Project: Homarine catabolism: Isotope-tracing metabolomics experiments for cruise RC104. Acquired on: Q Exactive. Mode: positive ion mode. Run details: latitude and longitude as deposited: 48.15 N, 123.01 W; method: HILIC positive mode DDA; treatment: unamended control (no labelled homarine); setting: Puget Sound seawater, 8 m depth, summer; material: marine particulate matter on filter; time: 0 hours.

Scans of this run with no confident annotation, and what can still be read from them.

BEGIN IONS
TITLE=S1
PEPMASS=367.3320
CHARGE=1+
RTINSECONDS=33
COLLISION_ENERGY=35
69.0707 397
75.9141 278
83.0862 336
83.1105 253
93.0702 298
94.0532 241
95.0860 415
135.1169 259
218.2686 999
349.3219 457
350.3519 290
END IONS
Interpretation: Losses from the precursor: H2O to 349.3219. Fragments with one fitting formula: 135.1169 C10H15+, 95.0860 C7H11+, 93.0702 C7H9+, 83.0862 C6H11+.

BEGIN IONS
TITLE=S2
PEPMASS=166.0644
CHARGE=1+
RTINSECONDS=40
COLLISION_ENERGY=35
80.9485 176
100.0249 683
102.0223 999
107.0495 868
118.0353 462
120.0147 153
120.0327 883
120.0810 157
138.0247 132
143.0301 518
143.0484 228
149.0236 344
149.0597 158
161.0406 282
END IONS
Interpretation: Fragments with one fitting formula: 107.0495 C7H7O+. The spectrum may be mixed.

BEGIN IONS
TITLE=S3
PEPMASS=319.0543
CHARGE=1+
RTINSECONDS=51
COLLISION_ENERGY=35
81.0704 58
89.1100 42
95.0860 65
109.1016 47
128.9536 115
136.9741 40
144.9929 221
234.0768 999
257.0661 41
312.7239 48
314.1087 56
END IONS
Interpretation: Fragments with one fitting formula: 95.0860 C7H11+, 81.0704 C6H9+.

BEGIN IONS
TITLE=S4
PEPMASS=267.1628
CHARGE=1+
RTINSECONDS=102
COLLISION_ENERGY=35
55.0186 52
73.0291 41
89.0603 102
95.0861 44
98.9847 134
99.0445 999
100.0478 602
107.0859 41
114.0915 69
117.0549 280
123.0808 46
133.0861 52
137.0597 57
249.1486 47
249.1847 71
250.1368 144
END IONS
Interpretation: C11H24NO6+; most likely C11H20O6 as [M+NH4]+. No structure assigned. The selected precursor is its M+1 isotope peak.

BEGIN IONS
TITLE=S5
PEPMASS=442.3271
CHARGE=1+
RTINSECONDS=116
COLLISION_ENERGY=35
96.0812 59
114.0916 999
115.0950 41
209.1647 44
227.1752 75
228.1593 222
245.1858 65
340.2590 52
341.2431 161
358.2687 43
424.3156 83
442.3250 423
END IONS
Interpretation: C23H44N3O5+; most likely C23H43N3O5 as [M+H]+. No structure assigned.
Peak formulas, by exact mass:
  442.3250 C23H44N3O5+ (precursor)
  245.1858 C12H25N2O3+
  228.1593 C12H22NO3+
  227.1752 C12H23N2O2+
  209.1647 C12H21N2O+
  114.0916 C6H12NO+
  96.0812 C6H10N+

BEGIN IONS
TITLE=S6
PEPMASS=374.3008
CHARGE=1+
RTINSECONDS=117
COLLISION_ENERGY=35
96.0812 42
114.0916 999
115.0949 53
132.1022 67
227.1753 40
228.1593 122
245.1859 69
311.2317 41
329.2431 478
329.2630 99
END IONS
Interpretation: Losses from the precursor: C2H7N to 329.2431. Fragments with one fitting formula: 132.1022 C6H14NO2+, 114.0916 C6H12NO+.

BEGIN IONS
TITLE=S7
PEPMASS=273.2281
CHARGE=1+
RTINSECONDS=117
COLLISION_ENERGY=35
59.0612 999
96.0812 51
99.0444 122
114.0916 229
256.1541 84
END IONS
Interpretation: Fragments with one fitting formula: 114.0916 C6H12NO+, 96.0812 C6H10N+.

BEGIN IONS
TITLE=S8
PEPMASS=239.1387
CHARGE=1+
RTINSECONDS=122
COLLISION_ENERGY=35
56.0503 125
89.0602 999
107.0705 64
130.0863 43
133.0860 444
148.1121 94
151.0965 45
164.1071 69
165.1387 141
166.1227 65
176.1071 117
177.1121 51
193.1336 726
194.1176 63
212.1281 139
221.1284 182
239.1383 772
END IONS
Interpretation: Ion formula probably C12H19N2O3+. The spectrum may be mixed.
Peak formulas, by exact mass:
  239.1383 C12H19N2O3+ (precursor)
  221.1284 C12H17N2O2+ (H2O lost)
  212.1281 C11H18NO3+ (HCN lost)
  194.1176 C11H16NO2+ (CH3NO lost)
  193.1336 C11H17N2O+ (CH2O2 lost)
  176.1071 C11H14NO+ (CH5NO2 lost)
  166.1227 C10H16NO+ (C2H3NO2 lost)
  165.1387 C10H17N2+ (C2H2O3 lost)
  164.1071 C10H14NO+ (C2H5NO2 lost)
  148.1121 C10H14N+ (C2H5NO3 lost)
  130.0863 C6H12NO2+
  107.0705 C4H11O3+
  56.0503 C3H6N+

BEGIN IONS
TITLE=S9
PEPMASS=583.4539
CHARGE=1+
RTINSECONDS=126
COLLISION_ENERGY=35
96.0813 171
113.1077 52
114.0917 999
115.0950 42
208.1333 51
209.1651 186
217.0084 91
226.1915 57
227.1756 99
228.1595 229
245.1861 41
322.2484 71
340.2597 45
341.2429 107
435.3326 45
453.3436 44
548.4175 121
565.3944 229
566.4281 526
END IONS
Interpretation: Ion formula probably C30H59N6O5+.
Candidates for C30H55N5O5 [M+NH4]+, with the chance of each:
  O=C1CCCCCNC(=O)CCCCCNC(=O)CCCCCNC(=O)CCCCCNC(=O)CCCCCN1 49%
  something else 51%
Peak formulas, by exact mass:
  566.4281 C30H56N5O5+ (NH3 lost)
  548.4175 C30H54N5O4+ (H2O + NH3 lost)
  453.3436 C24H45N4O4+
  341.2429 C16H31N5O3+•
  340.2597 C18H34N3O3+
  245.1861 C12H25N2O3+
  228.1595 C12H22NO3+
  227.1756 C12H23N2O2+
  226.1915 C12H24N3O+
  209.1651 C12H21N2O+
  208.1333 C12H18NO2+
  114.0917 C6H12NO+
  113.1077 C6H13N2+
  96.0813 C6H10N+

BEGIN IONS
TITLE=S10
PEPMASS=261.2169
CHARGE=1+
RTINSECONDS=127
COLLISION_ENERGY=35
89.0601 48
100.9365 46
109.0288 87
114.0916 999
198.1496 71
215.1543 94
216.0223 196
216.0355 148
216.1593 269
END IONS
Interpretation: Ion formula probably C13H29N2O3+.
Peak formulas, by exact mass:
  216.1593 C11H22NO3+ (C2H7N lost)
  198.1496 C11H20NO2+ (C2H9NO lost)
  114.0916 C6H12NO+
  109.0288 C6H5O2+

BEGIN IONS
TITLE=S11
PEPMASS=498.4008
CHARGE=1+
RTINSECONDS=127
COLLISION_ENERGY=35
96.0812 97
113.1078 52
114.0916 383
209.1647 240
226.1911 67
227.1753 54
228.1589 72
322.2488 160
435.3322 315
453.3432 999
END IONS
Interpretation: Fragments with one fitting formula: 114.0916 C6H12NO+, 113.1078 C6H13N2+, 96.0812 C6H10N+.

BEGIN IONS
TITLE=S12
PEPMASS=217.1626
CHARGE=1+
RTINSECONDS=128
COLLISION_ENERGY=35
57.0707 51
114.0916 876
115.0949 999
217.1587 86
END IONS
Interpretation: Composition C11H22NO3+; not identified further. The selected precursor is its M+1 isotope peak.

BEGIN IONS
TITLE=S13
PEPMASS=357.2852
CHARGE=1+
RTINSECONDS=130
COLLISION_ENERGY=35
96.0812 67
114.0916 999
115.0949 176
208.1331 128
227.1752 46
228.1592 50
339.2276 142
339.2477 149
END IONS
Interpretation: [M+NH4]+ of C18H33N3O3; best candidate, uncertain: O=C1CCCCCNC(=O)CCCCCNC(=O)CCCCCN1. Another ion of the same compound would help confirm this.
Peak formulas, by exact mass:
  228.1592 C12H22NO3+
  227.1752 C12H23N2O2+
  114.0916 C6H12NO+
  96.0812 C6H10N+

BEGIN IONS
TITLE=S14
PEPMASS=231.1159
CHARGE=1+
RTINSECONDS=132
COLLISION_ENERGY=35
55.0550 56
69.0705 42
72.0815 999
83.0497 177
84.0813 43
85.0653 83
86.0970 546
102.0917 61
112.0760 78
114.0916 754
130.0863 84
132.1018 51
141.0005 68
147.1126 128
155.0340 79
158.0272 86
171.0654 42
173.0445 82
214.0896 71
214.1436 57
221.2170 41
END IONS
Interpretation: Composition C10H19N2O2S+; not identified further. A better scan would help confirm this.
Peak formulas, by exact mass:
  214.0896 C10H16NO2S+ (NH3 lost)
  158.0272 C6H8NO2S+ (C4H11N lost)
  147.1126 C6H15N2O2+ (C4H4S lost)
  132.1018 C6H14NO2+ (C4H5NS lost)
  130.0863 C6H12NO2+
  114.0916 C6H12NO+
  112.0760 C6H10NO+
  102.0917 C5H12NO+
  86.0970 C5H12N+
  85.0653 C5H9O+
  84.0813 C5H10N+
  83.0497 C5H7O+
  72.0815 C4H10N+
  69.0705 C5H9+
  55.0550 C4H7+

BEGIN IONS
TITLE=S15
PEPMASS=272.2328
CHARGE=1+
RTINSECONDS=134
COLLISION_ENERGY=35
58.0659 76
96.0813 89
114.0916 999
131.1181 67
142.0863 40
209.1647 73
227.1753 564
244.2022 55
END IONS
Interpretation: Losses from the precursor: C2H7N to 227.1753. Fragments with one fitting formula: 131.1181 C6H15N2O+, 114.0916 C6H12NO+, 96.0813 C6H10N+.

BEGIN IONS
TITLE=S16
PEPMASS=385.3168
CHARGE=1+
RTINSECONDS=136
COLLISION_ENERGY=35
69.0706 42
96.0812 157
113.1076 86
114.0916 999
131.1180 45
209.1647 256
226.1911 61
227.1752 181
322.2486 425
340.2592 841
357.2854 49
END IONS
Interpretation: Losses from the precursor: C2H7N to 340.2592. Fragments with one fitting formula: 114.0916 C6H12NO+, 113.1076 C6H13N2+, 96.0812 C6H10N+.

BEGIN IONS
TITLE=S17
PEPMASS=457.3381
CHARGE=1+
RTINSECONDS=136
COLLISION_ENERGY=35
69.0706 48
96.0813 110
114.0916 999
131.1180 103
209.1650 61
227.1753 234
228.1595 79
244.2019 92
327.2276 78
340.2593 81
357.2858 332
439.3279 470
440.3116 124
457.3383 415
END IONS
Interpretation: C23H45N4O5+; most likely C23H44N4O5 as [M+H]+. No structure assigned.
Peak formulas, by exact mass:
  457.3383 C23H45N4O5+ (precursor)
  439.3279 C23H43N4O4+ (H2O lost)
  340.2593 C18H34N3O3+
  244.2019 C12H26N3O2+
  228.1595 C12H22NO3+
  227.1753 C12H23N2O2+
  209.1650 C12H21N2O+
  131.1180 C6H15N2O+
  114.0916 C6H12NO+
  96.0813 C6H10N+
  69.0706 C5H9+

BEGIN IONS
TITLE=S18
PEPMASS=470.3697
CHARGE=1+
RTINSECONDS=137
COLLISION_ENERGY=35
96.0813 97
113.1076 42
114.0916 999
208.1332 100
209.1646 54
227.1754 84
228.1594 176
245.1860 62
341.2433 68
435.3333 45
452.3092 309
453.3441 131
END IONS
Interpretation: Ion formula probably C24H48N5O4+.
Peak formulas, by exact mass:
  453.3441 C24H45N4O4+ (NH3 lost)
  435.3333 C24H43N4O3+ (H2O + NH3 lost)
  245.1860 C12H25N2O3+
  228.1594 C12H22NO3+
  227.1754 C12H23N2O2+
  209.1646 C12H21N2O+
  208.1332 C12H18NO2+
  114.0916 C6H12NO+
  113.1076 C6H13N2+
  96.0813 C6H10N+

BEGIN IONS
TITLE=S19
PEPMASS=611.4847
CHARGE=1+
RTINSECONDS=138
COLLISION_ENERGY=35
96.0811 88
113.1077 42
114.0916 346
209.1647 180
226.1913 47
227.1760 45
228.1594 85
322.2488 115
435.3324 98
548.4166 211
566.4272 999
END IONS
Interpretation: Fragments with one fitting formula: 114.0916 C6H12NO+, 96.0811 C6H10N+.
